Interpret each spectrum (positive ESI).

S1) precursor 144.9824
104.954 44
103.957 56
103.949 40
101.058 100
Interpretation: Tentative composition C5H2N2NaS+. Much of the strong signal is not assigned to this ion. Observed at 13.1 min. CE 20.

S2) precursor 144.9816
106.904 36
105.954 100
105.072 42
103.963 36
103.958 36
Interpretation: Tentative composition C5H2N2NaS+. A better scan would help confirm this. Much of the strong signal is not assigned to this ion. Observed at 13.1 min. CE 20.

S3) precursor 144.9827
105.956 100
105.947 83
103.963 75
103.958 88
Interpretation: Tentative composition C5H2N2NaS+. A better scan would help confirm this. Much of the strong signal is not assigned to this ion. Observed at 13.2 min. CE 20.

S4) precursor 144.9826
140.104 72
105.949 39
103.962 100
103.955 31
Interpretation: Tentative composition C5H2N2NaS+. A better scan would help confirm this. Much of the strong signal is not assigned to this ion. Observed at 13.3 min. CE 20.

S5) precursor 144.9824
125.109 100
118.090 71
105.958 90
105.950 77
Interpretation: Tentative composition C5H2N2NaS+. Much of the strong signal is not assigned to this ion. Observed at 13.3 min. CE 20.

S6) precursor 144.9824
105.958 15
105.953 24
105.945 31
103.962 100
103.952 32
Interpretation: Tentative composition C5H2N2NaS+. Much of the strong signal is not assigned to this ion. Observed at 13.3 min. CE 20.

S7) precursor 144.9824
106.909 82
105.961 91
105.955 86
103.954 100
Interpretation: Tentative composition C5H2N2NaS+. Much of the strong signal is not assigned to this ion. Observed at 13.3 min. CE 20.

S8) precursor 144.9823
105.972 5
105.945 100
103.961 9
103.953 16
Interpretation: Reads as inorganic or metal-containing ion. (p = 0.80). Observed at 13.4 min. CE 20.

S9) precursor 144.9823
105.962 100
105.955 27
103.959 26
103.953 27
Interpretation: Reads as inorganic or metal-containing ion. (p = 0.80). Observed at 13.4 min. CE 20.

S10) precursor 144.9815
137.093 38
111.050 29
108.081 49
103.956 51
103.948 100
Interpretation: Tentative composition C2H7ClO3P+. Much of the strong signal is not assigned to this ion. Observed at 13.4 min. CE 20.

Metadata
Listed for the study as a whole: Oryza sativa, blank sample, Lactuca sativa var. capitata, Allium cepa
Acquired on: Waters Xevo G2 Q-Tof
Run details: organism: Oryza sativa; tissue: caryopsis; cultivar: Koshihikari
Project: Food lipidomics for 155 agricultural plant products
